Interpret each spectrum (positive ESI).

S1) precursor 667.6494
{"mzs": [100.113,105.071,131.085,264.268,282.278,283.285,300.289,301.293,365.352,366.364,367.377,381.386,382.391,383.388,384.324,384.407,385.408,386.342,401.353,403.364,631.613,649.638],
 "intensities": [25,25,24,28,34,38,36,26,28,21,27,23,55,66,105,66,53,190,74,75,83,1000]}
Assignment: Mass differences fit H2O to 649.638. Formula candidates: C45H83N2O+, score 0.68. If right, neutral C45H82N2O, [M+H]+. Assuming C45H83N2O+: peaks explained: 649.638 C45H81N2+, 401.353 C26H45N2O+, 386.342 C26H44NO+, 384.324 C26H42NO+. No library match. Retention time: 12.7 min.

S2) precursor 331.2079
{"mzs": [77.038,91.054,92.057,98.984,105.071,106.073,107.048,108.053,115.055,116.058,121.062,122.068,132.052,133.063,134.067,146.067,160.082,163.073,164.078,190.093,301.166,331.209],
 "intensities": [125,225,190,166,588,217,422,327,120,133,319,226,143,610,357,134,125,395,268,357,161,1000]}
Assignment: Low-mass fragments fit 115.055 C9H7+, 105.071 C8H9+, 91.054 C7H7+. Commonly read as 91.054 (benzyl or tropylium), though other structures fit. No confident formula. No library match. Retention time: 13.2 min.

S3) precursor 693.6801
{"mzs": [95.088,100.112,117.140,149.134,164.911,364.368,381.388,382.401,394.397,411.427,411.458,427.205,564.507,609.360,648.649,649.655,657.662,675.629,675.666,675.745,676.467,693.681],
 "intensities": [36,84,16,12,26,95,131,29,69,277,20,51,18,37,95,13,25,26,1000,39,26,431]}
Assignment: Mass differences fit H2O to 675.666. Formula candidates: C45H89O4+, score 0.83. If right, neutral C45H88O4, [M+H]+. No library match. Retention time: 13.6 min.

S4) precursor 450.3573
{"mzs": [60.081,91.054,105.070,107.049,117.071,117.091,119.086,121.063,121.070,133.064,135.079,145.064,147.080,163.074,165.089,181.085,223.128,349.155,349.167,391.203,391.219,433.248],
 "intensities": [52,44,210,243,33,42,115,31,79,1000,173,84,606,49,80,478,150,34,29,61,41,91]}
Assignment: Best ion formula, uncertain: C27H48NO4+. Retention time: 13.1 min.
Annotated peaks: m/z 60.081 C3H10N+; m/z 91.054 C7H7+; m/z 105.070 C8H9+; m/z 107.049 C7H7O+; m/z 117.091 C6H13O2+; m/z 119.086 C9H11+; m/z 133.064 C9H9O+; m/z 135.079 C9H11O+; m/z 145.064 C10H9O+; m/z 147.080 C10H11O+; m/z 163.074 C10H11O2+; m/z 181.085 C10H13O3+

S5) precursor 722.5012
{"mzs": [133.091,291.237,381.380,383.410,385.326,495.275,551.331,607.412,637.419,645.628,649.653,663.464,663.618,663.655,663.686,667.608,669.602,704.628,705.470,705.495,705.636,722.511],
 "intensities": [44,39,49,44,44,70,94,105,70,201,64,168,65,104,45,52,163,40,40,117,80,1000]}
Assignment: No confident formula. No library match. Retention time: 12.8 min.

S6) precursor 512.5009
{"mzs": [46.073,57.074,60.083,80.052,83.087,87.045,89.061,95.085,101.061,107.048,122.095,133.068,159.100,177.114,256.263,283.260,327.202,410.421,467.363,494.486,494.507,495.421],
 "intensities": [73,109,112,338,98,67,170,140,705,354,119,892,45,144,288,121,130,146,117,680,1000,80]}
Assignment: Low-mass fragments fit 101.061 C5H9O2+, 89.061 C4H9O2+, 87.045 C4H7O2+, 83.087 C6H11+. Commonly read as 89.061 (polyethylene glycol unit), though other structures fit. No confident formula. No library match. Retention time: 13.5 min.

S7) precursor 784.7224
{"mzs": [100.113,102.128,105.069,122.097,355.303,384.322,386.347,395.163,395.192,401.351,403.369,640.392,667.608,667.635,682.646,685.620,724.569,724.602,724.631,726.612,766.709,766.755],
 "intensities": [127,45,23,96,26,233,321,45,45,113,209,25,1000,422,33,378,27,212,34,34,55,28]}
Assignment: Low-mass fragments fit 122.097 C8H12N+, 100.113 C6H14N+. No confident formula. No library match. Retention time: 12.8 min.

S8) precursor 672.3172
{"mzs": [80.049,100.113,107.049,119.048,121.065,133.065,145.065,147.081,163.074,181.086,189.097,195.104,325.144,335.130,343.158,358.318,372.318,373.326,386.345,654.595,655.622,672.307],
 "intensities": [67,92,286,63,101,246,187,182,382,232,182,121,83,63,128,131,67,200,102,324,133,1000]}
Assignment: Low-mass fragments fit 100.113 C6H14N+. No confident formula. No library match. Retention time: 13.5 min.

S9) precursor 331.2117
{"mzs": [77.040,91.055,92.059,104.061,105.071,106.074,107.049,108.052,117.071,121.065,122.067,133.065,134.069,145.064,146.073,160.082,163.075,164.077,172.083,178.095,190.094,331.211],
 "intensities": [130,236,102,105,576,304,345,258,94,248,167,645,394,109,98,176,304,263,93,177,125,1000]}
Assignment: Low-mass fragments fit 91.055 C7H7+, 77.040 C6H5+. Commonly read as 91.055 (benzyl or tropylium), though other structures fit. No confident formula. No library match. Retention time: 13.2 min.

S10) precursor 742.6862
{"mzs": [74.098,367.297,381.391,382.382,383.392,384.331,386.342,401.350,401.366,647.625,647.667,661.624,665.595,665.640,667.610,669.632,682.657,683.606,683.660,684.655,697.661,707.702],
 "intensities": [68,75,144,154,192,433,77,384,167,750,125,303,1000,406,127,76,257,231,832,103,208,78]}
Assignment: Mass differences fit CH3NO to 697.661. Low-mass fragments fit 74.098 C4H12N+. No confident formula. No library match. Retention time: 12.9 min.

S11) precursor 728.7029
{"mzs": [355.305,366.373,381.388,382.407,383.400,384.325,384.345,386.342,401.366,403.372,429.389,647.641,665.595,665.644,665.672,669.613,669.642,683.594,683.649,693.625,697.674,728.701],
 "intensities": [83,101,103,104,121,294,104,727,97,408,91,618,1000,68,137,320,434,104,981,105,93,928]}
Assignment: Mass differences fit C2H7N to 683.649. No confident formula. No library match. Retention time: 13.2 min.

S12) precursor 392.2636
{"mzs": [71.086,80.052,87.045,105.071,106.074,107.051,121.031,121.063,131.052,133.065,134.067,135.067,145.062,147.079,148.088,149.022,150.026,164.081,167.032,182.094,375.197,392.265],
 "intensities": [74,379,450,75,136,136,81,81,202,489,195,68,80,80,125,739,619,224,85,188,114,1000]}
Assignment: Low-mass fragments fit 105.071 C8H9+, 87.045 C4H7O2+, 71.086 C5H11+. No confident formula. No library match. Retention time: 13.2 min.

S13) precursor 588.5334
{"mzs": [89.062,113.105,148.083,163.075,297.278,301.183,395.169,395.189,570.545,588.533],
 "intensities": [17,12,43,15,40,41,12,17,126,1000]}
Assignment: Ion formula C36H71NNaO3+; adduct and structure open. Another ion of the same compound would help confirm this. Retention time: 12.3 min.

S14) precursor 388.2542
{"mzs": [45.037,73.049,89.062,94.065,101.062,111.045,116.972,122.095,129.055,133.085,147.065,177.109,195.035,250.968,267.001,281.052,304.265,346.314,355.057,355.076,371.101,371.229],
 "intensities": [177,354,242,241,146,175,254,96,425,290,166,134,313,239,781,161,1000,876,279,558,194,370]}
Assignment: Mass differences fit NH3 to 371.229. No confident formula. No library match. Retention time: 12.9 min.

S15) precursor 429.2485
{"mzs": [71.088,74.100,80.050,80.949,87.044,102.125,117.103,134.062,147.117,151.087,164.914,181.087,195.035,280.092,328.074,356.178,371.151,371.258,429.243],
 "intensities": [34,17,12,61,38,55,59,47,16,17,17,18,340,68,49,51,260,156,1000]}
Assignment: Low-mass fragments fit 117.103 C5H13N2O+, 87.044 C4H7O2+. No confident formula. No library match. Retention time: 12.9 min.

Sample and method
Source given for the study: unidentified soil organisms
Instrument: TripleTOF 5600
Method: positive mode, TripleTOF 5600
Material: soil
Title: Nitrogen deposition soil samples
Accession: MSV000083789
